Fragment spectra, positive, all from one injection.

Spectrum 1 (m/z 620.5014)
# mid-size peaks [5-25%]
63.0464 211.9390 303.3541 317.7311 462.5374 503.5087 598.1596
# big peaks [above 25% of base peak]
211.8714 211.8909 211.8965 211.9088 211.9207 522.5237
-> Ion formula C34H71NO6P+; adduct and structure open. Much of the strong signal is not assigned to this ion. Observed at 17.2 min.

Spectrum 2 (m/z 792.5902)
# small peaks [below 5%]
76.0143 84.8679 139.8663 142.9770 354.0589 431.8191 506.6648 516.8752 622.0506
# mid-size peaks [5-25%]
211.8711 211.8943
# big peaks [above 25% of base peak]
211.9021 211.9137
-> Best ion formula, uncertain: C46H83NO7P+. Much of the strong signal is not assigned to this ion. Observed at 17.0 min.

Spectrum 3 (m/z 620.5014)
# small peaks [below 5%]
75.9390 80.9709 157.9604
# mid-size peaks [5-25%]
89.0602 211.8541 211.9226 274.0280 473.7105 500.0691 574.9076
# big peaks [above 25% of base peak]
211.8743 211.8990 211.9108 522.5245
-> Ion C34H71NO6P+, likely [M+H]+ of C34H70NO6P; structure open. Much of the strong signal is not assigned to this ion. Observed at 16.8 min.

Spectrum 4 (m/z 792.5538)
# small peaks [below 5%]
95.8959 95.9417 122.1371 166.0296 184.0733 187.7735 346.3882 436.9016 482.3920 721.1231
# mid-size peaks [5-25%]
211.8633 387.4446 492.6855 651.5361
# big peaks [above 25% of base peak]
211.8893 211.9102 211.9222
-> Best ion formula, uncertain: C45H79NO8P+. This scan alone may not settle the call. Much of the strong signal is not assigned to this ion. Observed at 17.1 min.

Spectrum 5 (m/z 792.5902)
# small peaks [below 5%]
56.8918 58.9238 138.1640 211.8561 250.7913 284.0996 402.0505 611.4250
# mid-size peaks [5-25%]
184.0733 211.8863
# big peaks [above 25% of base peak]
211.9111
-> Best ion formula, uncertain: C46H83NO7P+. Much of the strong signal is not assigned to this ion. Observed at 18.3 min.

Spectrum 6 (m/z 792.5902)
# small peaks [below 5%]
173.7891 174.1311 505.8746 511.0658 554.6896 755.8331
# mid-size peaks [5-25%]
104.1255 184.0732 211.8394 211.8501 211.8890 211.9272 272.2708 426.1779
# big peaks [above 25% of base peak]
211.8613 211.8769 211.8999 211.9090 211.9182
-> Best ion formula, uncertain: C46H83NO7P+. Much of the strong signal is not assigned to this ion. Observed at 17.5 min.

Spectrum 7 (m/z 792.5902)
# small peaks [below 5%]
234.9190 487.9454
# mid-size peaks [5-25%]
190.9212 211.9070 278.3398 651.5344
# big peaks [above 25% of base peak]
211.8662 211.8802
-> Best ion formula, uncertain: C46H83NO7P+. Much of the strong signal is not assigned to this ion. Observed at 17.9 min.

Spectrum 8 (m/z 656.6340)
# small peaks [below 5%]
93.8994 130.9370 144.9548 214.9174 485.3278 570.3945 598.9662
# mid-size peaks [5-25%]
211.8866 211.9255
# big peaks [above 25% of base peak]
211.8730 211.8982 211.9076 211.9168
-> Reads as inorganic or metal-containing ion. (p = 0.80). Observed at 17.5 min.

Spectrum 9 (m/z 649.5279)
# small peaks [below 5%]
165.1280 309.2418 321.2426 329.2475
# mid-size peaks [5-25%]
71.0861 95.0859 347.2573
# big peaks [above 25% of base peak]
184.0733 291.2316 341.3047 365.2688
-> Probably SM 30:0;O2, C35H73N2O6P, as [M+H]+. This scan alone may not settle the call. (p = 0.80). Observed at 17.4 min.
Assigned peaks: m/z 341.3047 C21H41O3+; m/z 291.2316 C19H31O2+; m/z 95.0859 C7H11+; m/z 71.0861 C5H11+

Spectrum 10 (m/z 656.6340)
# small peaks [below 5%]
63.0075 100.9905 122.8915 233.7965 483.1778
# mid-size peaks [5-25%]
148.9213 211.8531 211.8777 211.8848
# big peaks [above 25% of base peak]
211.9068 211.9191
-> Reads as inorganic or metal-containing ion. (p = 0.80). Observed at 17.0 min.

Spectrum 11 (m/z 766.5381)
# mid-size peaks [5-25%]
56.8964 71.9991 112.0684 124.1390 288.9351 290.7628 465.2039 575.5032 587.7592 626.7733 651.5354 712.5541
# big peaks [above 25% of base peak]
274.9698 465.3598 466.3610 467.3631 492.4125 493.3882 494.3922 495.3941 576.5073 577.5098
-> Best ion formula, uncertain: C43H77NO8P+. Observed at 17.3 min.

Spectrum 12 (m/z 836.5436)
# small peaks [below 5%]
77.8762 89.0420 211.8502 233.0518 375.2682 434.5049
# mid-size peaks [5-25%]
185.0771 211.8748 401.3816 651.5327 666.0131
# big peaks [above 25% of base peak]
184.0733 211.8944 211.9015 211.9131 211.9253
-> Ion formula C46H79NO10P+; adduct and structure open. Much of the strong signal is not assigned to this ion. Observed at 16.9 min.

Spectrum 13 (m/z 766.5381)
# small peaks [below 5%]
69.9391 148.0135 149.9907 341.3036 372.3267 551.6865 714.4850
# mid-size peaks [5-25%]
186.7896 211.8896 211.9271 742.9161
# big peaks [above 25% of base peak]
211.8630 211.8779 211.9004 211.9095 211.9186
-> Best ion formula, uncertain: C43H77NO8P+. Much of the strong signal is not assigned to this ion. Observed at 18.0 min.

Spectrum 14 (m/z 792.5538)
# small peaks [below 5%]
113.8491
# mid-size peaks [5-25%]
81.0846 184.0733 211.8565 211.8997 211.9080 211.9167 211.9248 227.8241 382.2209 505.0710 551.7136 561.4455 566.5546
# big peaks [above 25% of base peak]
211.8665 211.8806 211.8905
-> Best ion formula, uncertain: C45H79NO8P+. Much of the strong signal is not assigned to this ion. Observed at 17.9 min.

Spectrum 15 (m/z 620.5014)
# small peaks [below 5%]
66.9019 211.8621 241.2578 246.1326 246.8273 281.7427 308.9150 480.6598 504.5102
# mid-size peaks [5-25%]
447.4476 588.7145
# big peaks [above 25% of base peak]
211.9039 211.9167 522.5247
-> Ion formula C34H71NO6P+; adduct and structure open. This scan alone may not settle the call. Much of the strong signal is not assigned to this ion. Observed at 17.6 min.

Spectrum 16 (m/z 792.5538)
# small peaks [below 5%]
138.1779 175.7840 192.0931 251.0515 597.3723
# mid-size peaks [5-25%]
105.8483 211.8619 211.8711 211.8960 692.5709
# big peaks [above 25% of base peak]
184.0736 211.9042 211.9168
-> Best ion formula, uncertain: C45H79NO8P+. This scan alone may not settle the call. Much of the strong signal is not assigned to this ion. Observed at 18.4 min.

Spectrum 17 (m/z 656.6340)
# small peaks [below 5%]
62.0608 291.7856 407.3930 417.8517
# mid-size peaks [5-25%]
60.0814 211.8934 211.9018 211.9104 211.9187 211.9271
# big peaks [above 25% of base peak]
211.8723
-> Reads as inorganic or metal-containing ion. (p = 0.80). Observed at 17.9 min.

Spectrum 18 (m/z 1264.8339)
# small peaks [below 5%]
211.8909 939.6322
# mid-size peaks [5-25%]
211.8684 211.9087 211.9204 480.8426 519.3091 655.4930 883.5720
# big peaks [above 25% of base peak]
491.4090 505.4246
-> Tentatively the lipid CL 57:4 (C66H120O17P2, [M+NH4]+). (p = 0.62). Observed at 17.7 min.
Assigned peaks: m/z 883.5720 C48H84O12P+; m/z 519.3091 C26H48O8P+; m/z 505.4246 C32H57O4+; m/z 491.4090 C31H55O4+

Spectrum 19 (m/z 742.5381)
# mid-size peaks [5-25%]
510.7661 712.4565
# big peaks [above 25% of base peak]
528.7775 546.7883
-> Best ion formula, uncertain: C41H77NO8P+. This scan alone may not settle the call. Much of the strong signal is not assigned to this ion. Observed at 18.1 min.

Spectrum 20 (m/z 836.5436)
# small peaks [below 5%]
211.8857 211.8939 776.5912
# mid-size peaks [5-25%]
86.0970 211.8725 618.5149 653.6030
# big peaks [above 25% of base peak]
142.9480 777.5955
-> Best ion formula, uncertain: C46H79NO10P+. The call may need more than this one scan. Much of the strong signal is not assigned to this ion. Observed at 17.8 min.

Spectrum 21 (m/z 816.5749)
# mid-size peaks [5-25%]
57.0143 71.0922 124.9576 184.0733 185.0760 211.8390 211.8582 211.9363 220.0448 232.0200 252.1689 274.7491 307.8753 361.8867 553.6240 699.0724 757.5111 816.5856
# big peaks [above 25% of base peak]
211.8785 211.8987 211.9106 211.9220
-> Best ion formula, uncertain: C44H83NO10P+. The call may need more than this one scan. Much of the strong signal is not assigned to this ion. Observed at 17.2 min.

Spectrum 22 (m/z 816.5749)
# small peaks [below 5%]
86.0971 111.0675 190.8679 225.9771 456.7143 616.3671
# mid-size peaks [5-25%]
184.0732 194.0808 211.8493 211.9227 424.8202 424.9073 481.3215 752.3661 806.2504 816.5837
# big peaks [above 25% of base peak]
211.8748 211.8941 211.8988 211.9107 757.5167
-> Best ion formula, uncertain: C44H83NO10P+. The call may need more than this one scan. Much of the strong signal is not assigned to this ion. Observed at 16.8 min.

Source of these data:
Organism or sample type: Saccharomyces cerevisiae
Mass spectrometer: Q Exactive
Method: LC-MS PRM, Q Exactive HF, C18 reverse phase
Material: yeast lipid extract spiked with target lipid standards
Dataset: MetaboLights MTBLS1376 - GNPS LipidCreator workbench to probe the lipidomic landscape - Targeted lipidomics analysis of S. cerevisiae to determine true and false identification
